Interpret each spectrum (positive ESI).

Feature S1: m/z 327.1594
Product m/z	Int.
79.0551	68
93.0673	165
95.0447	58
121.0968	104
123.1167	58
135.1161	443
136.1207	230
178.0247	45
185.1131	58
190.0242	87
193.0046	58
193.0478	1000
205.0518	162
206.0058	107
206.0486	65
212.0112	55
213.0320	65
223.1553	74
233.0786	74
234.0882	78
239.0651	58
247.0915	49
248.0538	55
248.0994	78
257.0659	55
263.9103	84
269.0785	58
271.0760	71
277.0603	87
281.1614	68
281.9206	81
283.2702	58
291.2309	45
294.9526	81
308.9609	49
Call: Ion C20H23O4+, likely [M+H]+ of C20H22O4; structure open. Retention 340 s.
Peak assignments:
269.0785: C16H13O4+ (loss of C4H10)
233.0786: C13H13O4+ (loss of C7H10)
193.0478: C10H9O4+
135.1161: C10H15+
123.1167: C9H15+
79.0551: C6H7+

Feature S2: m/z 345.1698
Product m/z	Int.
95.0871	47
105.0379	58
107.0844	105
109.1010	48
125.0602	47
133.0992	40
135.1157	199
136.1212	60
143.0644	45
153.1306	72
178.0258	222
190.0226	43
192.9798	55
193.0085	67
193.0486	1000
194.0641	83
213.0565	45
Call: Ion C20H25O5+, likely [M+H]+ of C20H24O5; structure open. Likely class: Coumarins and derivatives. Retention 341 s.
Peak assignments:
193.0486: C10H9O4+
135.1157: C10H15+
125.0602: C7H9O2+
109.1010: C8H13+
107.0844: C8H11+

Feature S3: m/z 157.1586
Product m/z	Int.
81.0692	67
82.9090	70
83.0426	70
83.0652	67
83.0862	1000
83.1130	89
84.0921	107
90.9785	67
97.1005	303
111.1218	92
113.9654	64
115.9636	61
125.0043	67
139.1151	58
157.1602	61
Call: Tentatively Menthol(-), CC1CCC(C(C)C)C(O)C1 (C10H20O, [M+H]+). A better scan would help confirm this. Retention 343 s.
Structure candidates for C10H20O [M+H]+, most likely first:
Menthol(-), CC1CCC(C(C)C)C(O)C1, p=0.57
p-menthan-1-ol, CC(C)C1CCC(C)(O)CC1, p=0.06
3-propan-2-ylhept-5-en-1-ol, CC=CCC(CCO)C(C)C, p=0.06
none of these, p=0.31
Peak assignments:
157.1602: C10H21O+ (precursor)
97.1005: C7H13+ (loss of C3H8O)
83.0862: C6H11+ (loss of C4H10O)
81.0692: C6H9+ (loss of C4H12O)

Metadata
Sample origin: Citrus sinensis
Acquired on: maXis 4G
Preparation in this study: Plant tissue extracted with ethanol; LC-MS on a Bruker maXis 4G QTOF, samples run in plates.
This injection: strain: Ruby Red; health: Unclassified; genotype: rootstock: 897 (Cleo x Flying Dragon Trifoliate); material: Leaf; hlb disease rating: 1
Study: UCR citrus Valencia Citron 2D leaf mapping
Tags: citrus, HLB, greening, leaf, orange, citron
